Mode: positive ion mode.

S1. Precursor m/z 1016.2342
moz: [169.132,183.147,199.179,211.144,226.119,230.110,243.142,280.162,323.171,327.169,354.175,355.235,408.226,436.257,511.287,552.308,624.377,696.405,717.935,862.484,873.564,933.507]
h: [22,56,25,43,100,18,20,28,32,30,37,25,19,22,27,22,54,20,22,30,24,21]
No confident formula. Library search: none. Observed at 287 s.

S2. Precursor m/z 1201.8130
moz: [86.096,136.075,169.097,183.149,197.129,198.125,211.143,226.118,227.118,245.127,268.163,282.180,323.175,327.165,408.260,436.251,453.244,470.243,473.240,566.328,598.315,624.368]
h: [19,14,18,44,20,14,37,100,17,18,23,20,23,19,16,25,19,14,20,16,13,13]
By mass alone: 86.096 C5H12N+. Commonly read as 86.096 (leucine or isoleucine immonium), though other structures fit. No confident formula. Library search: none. Observed at 302 s.

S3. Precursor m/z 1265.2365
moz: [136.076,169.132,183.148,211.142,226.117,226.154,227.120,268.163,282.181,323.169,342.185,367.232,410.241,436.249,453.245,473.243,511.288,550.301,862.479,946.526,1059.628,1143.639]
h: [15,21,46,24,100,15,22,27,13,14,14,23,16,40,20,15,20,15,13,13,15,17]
No confident formula. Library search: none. Observed at 303 s.

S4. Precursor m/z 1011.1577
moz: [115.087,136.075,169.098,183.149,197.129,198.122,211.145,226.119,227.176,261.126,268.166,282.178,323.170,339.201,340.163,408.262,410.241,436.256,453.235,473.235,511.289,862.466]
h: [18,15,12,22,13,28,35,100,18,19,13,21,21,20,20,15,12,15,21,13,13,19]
By mass alone: 115.087 C5H11N2O+. No confident formula. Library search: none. Observed at 316 s.

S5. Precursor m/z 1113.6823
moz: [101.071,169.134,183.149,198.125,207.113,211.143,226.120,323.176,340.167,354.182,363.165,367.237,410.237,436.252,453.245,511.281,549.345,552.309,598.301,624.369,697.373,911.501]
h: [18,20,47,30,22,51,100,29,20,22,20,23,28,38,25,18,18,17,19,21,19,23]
By mass alone: 169.134 C9H17N2O+, 101.071 C4H9N2O+. No confident formula. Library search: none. Observed at 320 s.

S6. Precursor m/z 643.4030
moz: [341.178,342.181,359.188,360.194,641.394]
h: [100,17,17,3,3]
No confident formula. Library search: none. Observed at 461 s.

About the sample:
Organism: Homo sapiens
Acquired on: maXis
Sample metadata: material: breast milk; clinical group: healthy; extract: methanol-water (4:1); method: positive ESI, C18 RP-UPLC, maXis Impact, 10 uL injection
